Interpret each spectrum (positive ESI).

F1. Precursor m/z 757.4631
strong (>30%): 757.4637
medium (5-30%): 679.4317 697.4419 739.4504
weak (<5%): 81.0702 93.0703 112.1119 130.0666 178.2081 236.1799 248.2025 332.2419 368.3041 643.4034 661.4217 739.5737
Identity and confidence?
C42H65N2O10+; most likely C42H64N2O10 as [M+H]+. No structure assigned. Estimated probability 0.73. Elutes at 567 s.
Structure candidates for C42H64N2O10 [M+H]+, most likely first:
CNCCNCC1(O)C2OC(=O)C=C2C2C(CC3(O)C2(C)CCC2C3(O)CC3CC(C(C)C4CCCC4)CCC4C(O)CCC2(C=O)C34OC(C)=O)C1O (in silico) 0.05
CNCCNCC1(O)C2OC(=O)C=C2C2C(CC3(OC(C)=O)C2(C)CCC2C3(O)CC3CC(C(C)C4CCCC4)CCC4C(O)CCC2(C=O)C34O)C1O (in silico) 0.03
CNCCNCC1(O)C2OC(=O)C=C2C2C(CC3(O)C2(C)CCC2C3(O)CC3CC(C(C)C4CCCC4)CCC4C(OC(C)=O)CCC2(C=O)C34O)C1O (in silico) 0.03
other 0.89
Fragment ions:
m/z 757.4637 C42H65N2O10+ precursor
m/z 697.4419 C40H61N2O8+ (loss of C2H4O2)
m/z 679.4317 C40H59N2O7+ (loss of C2H6O3)
m/z 661.4217 C40H57N2O6+ (loss of C2H8O4)
m/z 112.1119 C7H14N+
m/z 81.0702 C6H9+

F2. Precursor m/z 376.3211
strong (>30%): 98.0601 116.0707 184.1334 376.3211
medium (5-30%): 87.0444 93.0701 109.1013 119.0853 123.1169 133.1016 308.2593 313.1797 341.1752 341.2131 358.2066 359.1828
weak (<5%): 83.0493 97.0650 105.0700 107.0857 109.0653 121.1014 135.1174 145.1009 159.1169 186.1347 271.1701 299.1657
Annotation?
Tentative composition C24H42NO2+. Estimated probability 0.86. Elutes at 568 s.
Fragment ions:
m/z 376.3211 C24H42NO2+ precursor
m/z 308.2593 C19H34NO2+ (loss of C5H8)
m/z 184.1334 C10H18NO2+
m/z 159.1169 C12H15+
m/z 145.1009 C11H13+
m/z 135.1174 C10H15+
m/z 133.1016 C10H13+
m/z 123.1169 C9H15+
m/z 121.1014 C9H13+
m/z 119.0853 C9H11+
m/z 116.0707 C5H10NO2+
m/z 109.1013 C8H13+
m/z 109.0653 C7H9O+
m/z 107.0857 C8H11+
m/z 98.0601 C5H8NO+
m/z 97.0650 C6H9O+
m/z 93.0701 C7H9+
m/z 87.0444 C4H7O2+
m/z 83.0493 C5H7O+

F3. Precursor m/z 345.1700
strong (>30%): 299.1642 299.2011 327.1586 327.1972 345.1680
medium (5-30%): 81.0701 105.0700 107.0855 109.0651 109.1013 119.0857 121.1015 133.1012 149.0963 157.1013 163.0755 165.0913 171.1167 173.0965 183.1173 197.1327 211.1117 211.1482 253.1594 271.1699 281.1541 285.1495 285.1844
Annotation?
The ion is C20H25O5+. Estimated probability 0.99. Elutes at 554 s.
Fragment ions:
m/z 345.1680 C20H25O5+ precursor
m/z 327.1586 C20H23O4+ (loss of H2O)
m/z 299.1642 C19H23O3+ (loss of CH2O2)
m/z 285.1495 C18H21O3+ (loss of C2H4O2)
m/z 281.1541 C19H21O2+ (loss of CH2O2 + H2O)
m/z 271.1699 C18H23O2+ (loss of C2H2O3)
m/z 253.1594 C18H21O+ (loss of C2H4O4)
m/z 211.1482 C16H19+
m/z 211.1117 C15H15O+
m/z 197.1327 C15H17+
m/z 183.1173 C14H15+
m/z 173.0965 C12H13O+
m/z 171.1167 C13H15+
m/z 165.0913 C10H13O2+
m/z 163.0755 C10H11O2+
m/z 157.1013 C12H13+
m/z 149.0963 C10H13O+
m/z 133.1012 C10H13+
m/z 121.1015 C9H13+
m/z 119.0857 C9H11+
m/z 109.1013 C8H13+
m/z 109.0651 C7H9O+
m/z 107.0855 C8H11+
m/z 105.0700 C8H9+
m/z 81.0701 C6H9+

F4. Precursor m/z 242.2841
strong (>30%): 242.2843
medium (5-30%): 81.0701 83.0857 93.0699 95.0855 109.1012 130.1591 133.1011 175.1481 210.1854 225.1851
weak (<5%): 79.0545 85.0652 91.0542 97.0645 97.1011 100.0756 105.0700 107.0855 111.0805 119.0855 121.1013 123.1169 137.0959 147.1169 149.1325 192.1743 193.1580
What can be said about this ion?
Tentative composition C16H36N+. Elutes at 564 s.

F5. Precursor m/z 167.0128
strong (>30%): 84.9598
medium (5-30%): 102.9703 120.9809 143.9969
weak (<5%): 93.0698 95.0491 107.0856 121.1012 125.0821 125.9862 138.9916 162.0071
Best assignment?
Reads as inorganic or metal-containing ion. Estimated probability 0.80. Elutes at 571 s.

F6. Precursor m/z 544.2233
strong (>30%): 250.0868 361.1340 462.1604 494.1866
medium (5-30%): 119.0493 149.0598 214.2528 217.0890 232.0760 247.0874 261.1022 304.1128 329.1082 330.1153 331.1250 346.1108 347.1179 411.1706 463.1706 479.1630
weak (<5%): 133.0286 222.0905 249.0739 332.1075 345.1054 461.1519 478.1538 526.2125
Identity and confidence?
Formula candidates: C34H30N3O4+ 0.71. The first would be C34H29N3O4 as [M+H]+. If C34H30N3O4+: peaks explained: 526.2125 C34H28N3O3+, 494.1866 C33H24N3O2+, 462.1604 C32H20N3O+, 411.1706 C26H23N2O3+, 361.1340 C25H17N2O+, 347.1179 C24H15N2O+, 329.1082 C24H13N2+, 304.1128 C23H14N+, 261.1022 C17H13N2O+, 250.0868 C16H12NO2+, 247.0874 C16H11N2O+, 232.0760 C16H10NO+, 149.0598 C9H9O2+, 133.0286 C8H5O2+, 119.0493 C8H7O+. Elutes at 559 s.

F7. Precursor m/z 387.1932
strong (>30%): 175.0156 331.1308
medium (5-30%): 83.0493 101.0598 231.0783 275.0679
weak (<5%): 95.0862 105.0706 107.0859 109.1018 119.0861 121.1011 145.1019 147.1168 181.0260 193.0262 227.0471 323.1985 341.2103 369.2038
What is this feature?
Losses from the precursor: C4H8 to 331.1308. Small ions: 101.0598 C5H9O2+, 83.0493 C5H7O+. Formula candidates: C19H32O6P+ 0.38. Elutes at 576 s.

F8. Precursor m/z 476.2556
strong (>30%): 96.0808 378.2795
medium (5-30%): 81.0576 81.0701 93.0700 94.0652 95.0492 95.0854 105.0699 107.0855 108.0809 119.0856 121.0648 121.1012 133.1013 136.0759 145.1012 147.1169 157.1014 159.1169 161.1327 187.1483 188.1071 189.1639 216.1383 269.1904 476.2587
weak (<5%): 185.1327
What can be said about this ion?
Losses from the precursor: H3PO4 to 378.2795. Small ions: 161.1327 C12H17+, 159.1169 C12H15+, 157.1014 C12H13+, 147.1169 C11H15+, 145.1012 C11H13+, 136.0759 C8H10NO+, 133.1013 C10H13+, 121.1012 C9H13+, 121.0648 C8H9O+, 119.0856 C9H11+, 108.0809 C7H10N+, 107.0855 C8H11+, 105.0699 C8H9+, 96.0808 C6H10N+, 95.0854 C7H11+, 95.0492 C6H7O+, 94.0652 C6H8N+, 93.0700 C7H9+, 81.0701 C6H9+. Possible markers: 136.0759 (tyrosine immonium). Formula candidates: C26H39NO5P+ 0.31. Elutes at 571 s.

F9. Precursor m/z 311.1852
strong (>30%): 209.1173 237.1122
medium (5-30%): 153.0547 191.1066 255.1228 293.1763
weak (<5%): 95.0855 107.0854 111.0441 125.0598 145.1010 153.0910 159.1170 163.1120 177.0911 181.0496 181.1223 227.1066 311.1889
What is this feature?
C17H27O5+; most likely C17H26O5 as [M+H]+. No structure assigned. Estimated probability 0.83. Elutes at 556 s.
Fragment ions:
m/z 311.1889 C17H27O5+ precursor
m/z 255.1228 C13H19O5+ (loss of C4H8)
m/z 237.1122 C13H17O4+ (loss of C4H10O)
m/z 209.1173 C12H17O3+
m/z 191.1066 C12H15O2+
m/z 181.0496 C9H9O4+
m/z 153.0547 C8H9O3+
m/z 111.0441 C6H7O2+

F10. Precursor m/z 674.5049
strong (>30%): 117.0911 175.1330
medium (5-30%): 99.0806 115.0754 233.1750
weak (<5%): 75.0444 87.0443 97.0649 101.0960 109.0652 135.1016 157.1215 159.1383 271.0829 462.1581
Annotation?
Likely PPG (11), CC(O)COC(C)COC(C)COC(C)COC(C)COC(C)COC(C)COC(C)COC(C)COC(C)COC(C)CO (C33H68O12, [M+NH4]+). Class: Organooxygen compounds. Estimated probability 0.71. Elutes at 576 s.
Structure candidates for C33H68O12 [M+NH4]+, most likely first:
PPG (11), CC(O)COC(C)COC(C)COC(C)COC(C)COC(C)COC(C)COC(C)COC(C)COC(C)COC(C)CO 0.71
other 0.29
Fragment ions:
m/z 233.1750 C12H25O4+
m/z 175.1330 C9H19O3+
m/z 117.0911 C6H13O2+
m/z 115.0754 C6H11O2+
m/z 101.0960 C6H13O+
m/z 99.0806 C6H11O+
m/z 97.0649 C6H9O+

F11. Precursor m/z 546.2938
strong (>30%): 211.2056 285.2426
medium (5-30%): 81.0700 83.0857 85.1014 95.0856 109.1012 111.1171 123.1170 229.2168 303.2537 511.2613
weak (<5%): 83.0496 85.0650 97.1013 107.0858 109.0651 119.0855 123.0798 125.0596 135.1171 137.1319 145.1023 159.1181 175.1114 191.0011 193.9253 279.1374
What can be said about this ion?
Tentatively the lipid SQMG 14:0 (C23H44O11S, [M+NH4]+). Estimated probability 0.66. Elutes at 577 s.
Fragment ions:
m/z 303.2537 C17H35O4+
m/z 285.2426 C17H33O3+
m/z 229.2168 C14H29O2+
m/z 211.2056 C14H27O+
m/z 123.1170 C9H15+
m/z 111.1171 C8H15+
m/z 109.1012 C8H13+
m/z 95.0856 C7H11+
m/z 85.1014 C6H13+
m/z 83.0857 C6H11+
m/z 81.0700 C6H9+

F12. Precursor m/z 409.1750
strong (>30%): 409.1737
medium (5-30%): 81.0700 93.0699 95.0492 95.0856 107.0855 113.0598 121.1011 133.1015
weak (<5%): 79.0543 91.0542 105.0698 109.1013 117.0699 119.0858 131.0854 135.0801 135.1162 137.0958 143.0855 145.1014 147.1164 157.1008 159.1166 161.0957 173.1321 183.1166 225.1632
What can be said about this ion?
Tentative composition C21H26N2NaO5+. Another ion of the same compound would help confirm this. Estimated probability 0.70. Elutes at 575 s.
Fragment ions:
m/z 409.1737 C21H26N2NaO5+ precursor
m/z 225.1632 C17H21+
m/z 183.1166 C14H15+
m/z 173.1321 C13H17+
m/z 161.0957 C11H13O+
m/z 159.1166 C12H15+
m/z 157.1008 C12H13+
m/z 147.1164 C11H15+
m/z 145.1014 C11H13+
m/z 143.0855 C11H11+
m/z 137.0958 C9H13O+
m/z 135.1162 C10H15+
m/z 135.0801 C9H11O+
m/z 133.1015 C10H13+
m/z 131.0854 C10H11+
m/z 121.1011 C9H13+
m/z 119.0858 C9H11+
m/z 117.0699 C9H9+
m/z 113.0598 C6H9O2+
m/z 109.1013 C8H13+
m/z 107.0855 C8H11+
m/z 105.0698 C8H9+
m/z 95.0856 C7H11+
m/z 95.0492 C6H7O+
m/z 93.0699 C7H9+
m/z 91.0542 C7H7+
m/z 81.0700 C6H9+
m/z 79.0543 C6H7+

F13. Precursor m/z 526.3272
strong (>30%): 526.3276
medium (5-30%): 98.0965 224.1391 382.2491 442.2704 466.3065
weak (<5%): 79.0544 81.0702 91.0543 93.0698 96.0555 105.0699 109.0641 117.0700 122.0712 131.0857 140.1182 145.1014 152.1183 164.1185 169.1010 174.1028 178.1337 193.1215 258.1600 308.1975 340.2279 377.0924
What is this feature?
C30H44N3O5+; most likely C30H43N3O5 as [M+H]+. No structure assigned. Estimated probability 0.84. Elutes at 568 s.
Fragment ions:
m/z 526.3276 C30H44N3O5+ precursor
m/z 466.3065 C28H40N3O3+ (loss of C2H4O2)
m/z 442.2704 C25H36N3O4+ (loss of C5H8O)
m/z 382.2491 C23H32N3O2+
m/z 340.2279 C22H30NO2+
m/z 308.1975 C16H26N3O3+
m/z 258.1600 C15H20N3O+
m/z 224.1391 C11H18N3O2+
m/z 178.1337 C10H16N3+
m/z 174.1028 C10H12N3+
m/z 169.1010 C13H13+
m/z 164.1185 C9H14N3+
m/z 152.1183 C8H14N3+
m/z 145.1014 C11H13+
m/z 140.1182 C7H14N3+
m/z 131.0857 C10H11+
m/z 122.0712 C6H8N3+
m/z 117.0700 C9H9+
m/z 109.0641 C7H9O+
m/z 105.0699 C8H9+
m/z 98.0965 C6H12N+
m/z 96.0555 C4H6N3+
m/z 93.0698 C7H9+
m/z 91.0543 C7H7+
m/z 81.0702 C6H9+
m/z 79.0544 C6H7+

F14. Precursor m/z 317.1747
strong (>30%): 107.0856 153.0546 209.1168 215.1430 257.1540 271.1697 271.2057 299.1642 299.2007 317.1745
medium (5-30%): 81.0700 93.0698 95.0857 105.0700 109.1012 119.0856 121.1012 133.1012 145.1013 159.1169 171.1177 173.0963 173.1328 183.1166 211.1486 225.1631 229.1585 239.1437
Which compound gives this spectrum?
The ion is C19H25O4+. Estimated probability 1.00. Elutes at 567 s.
Fragment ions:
m/z 317.1745 C19H25O4+ precursor
m/z 299.1642 C19H23O3+ (loss of H2O)
m/z 271.1697 C18H23O2+ (loss of CH2O2)
m/z 257.1540 C17H21O2+ (loss of C2H4O2)
m/z 239.1437 C17H19O+ (loss of C2H6O3)
m/z 229.1585 C16H21O+ (loss of C3H4O3)
m/z 225.1631 C17H21+ (loss of C2H4O4)
m/z 215.1430 C15H19O+
m/z 211.1486 C16H19+
m/z 209.1168 C12H17O3+
m/z 183.1166 C14H15+
m/z 173.1328 C13H17+
m/z 173.0963 C12H13O+
m/z 171.1177 C13H15+
m/z 159.1169 C12H15+
m/z 153.0546 C8H9O3+
m/z 145.1013 C11H13+
m/z 133.1012 C10H13+
m/z 121.1012 C9H13+
m/z 119.0856 C9H11+
m/z 109.1012 C8H13+
m/z 107.0856 C8H11+
m/z 105.0700 C8H9+
m/z 95.0857 C7H11+
m/z 93.0698 C7H9+
m/z 81.0700 C6H9+

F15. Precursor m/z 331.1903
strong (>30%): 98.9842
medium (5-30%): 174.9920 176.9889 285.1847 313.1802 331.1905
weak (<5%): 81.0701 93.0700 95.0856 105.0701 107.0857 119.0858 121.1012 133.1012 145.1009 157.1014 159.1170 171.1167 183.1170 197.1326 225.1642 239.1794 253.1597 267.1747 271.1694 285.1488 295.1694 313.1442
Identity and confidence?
The ion is C20H27O4+. Much of the strong signal is not assigned to this ion. Elutes at 565 s.

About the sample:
Source given for the study: environmental samples
Mass spectrometer: Q Exactive
Extract: solid phase extraction (PPL), methanol
Material: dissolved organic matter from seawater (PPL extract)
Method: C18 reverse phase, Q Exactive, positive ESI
Title: Lab ETNP 2017 and 2018
